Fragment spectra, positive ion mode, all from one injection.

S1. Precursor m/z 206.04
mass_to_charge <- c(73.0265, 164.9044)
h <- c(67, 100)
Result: Reads as inorganic or metal-containing ion. A better scan would help confirm this. tR 11.1 min.

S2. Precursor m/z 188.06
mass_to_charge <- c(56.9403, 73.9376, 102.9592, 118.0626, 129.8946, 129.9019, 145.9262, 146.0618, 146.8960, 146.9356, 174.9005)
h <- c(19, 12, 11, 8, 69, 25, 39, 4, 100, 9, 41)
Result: Reads as inorganic or metal-containing ion. tR 11.3 min.

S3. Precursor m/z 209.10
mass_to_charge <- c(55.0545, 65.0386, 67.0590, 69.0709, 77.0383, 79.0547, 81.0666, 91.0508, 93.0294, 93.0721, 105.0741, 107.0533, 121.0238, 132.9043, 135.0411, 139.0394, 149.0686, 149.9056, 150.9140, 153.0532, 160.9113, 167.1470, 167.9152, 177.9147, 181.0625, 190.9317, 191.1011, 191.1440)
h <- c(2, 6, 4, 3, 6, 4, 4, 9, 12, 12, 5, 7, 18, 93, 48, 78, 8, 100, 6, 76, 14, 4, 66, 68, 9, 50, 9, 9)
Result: Reads as inorganic or metal-containing ion. A better scan would help confirm this. tR 11.1 min.

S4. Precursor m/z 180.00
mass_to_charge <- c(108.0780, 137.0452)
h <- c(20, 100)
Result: Reads as inorganic or metal-containing ion. A better scan would help confirm this. tR 11.0 min.

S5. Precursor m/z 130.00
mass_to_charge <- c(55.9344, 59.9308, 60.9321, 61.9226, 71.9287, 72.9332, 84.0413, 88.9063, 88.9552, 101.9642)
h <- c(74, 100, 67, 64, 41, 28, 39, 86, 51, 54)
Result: Reads as inorganic or metal-containing ion. tR 11.0 min.

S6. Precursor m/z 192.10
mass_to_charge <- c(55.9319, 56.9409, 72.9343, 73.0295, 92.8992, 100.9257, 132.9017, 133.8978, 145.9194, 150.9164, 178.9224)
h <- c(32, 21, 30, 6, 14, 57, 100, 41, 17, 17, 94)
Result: Reads as inorganic or metal-containing ion. A better scan would help confirm this. tR 11.1 min.

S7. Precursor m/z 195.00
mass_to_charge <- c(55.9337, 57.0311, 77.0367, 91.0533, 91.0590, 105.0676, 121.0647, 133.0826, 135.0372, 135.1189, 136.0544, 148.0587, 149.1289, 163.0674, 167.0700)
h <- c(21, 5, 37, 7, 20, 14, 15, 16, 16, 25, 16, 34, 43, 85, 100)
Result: No formula scored well. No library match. tR 11.2 min.

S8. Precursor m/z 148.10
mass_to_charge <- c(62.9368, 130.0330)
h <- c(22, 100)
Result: Reads as inorganic or metal-containing ion. A better scan would help confirm this. tR 11.1 min.

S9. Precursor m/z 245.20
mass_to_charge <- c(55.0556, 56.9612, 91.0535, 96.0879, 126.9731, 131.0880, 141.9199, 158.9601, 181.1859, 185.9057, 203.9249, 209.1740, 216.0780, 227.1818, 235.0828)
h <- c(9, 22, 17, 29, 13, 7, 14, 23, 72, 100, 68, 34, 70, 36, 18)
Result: Reads as inorganic or metal-containing ion. A better scan would help confirm this. tR 11.0 min.

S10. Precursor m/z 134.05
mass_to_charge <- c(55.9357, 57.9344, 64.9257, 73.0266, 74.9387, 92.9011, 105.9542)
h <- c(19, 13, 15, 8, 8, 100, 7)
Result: Reads as inorganic or metal-containing ion. tR 11.1 min.

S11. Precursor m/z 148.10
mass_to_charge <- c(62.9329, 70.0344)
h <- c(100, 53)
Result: Reads as inorganic or metal-containing ion. A better scan would help confirm this. tR 11.1 min.

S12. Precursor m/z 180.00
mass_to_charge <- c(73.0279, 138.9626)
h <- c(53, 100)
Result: Reads as inorganic or metal-containing ion. A better scan would help confirm this. tR 11.2 min.

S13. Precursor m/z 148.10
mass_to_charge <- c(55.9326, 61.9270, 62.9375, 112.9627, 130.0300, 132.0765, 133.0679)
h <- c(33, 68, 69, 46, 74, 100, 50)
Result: Reads as inorganic or metal-containing ion. A better scan would help confirm this. tR 11.0 min.

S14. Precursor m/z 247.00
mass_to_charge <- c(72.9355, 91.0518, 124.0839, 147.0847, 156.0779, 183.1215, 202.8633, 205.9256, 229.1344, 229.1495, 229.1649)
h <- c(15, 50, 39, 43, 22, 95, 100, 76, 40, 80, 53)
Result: Reads as inorganic or metal-containing ion. A better scan would help confirm this. tR 11.1 min.

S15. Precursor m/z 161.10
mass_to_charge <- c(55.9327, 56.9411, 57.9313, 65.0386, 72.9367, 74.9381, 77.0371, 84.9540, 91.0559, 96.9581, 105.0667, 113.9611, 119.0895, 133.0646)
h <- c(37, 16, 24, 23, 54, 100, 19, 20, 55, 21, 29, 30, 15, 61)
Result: Reads as inorganic or metal-containing ion. A better scan would help confirm this. tR 11.3 min.

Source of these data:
Organism or sample type: Mus musculus
Acquired on: ABI Sciex 5600 TripleTOF
Preparation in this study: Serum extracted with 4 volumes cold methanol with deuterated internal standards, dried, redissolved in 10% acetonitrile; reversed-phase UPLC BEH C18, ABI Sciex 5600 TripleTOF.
This injection: genotype: wild type; material: serum; treatment: untreated control; chromatography: Reversed phase; ACQUITY UPLC BEH C18 (100 x 2.1mm,1.7um)
Title: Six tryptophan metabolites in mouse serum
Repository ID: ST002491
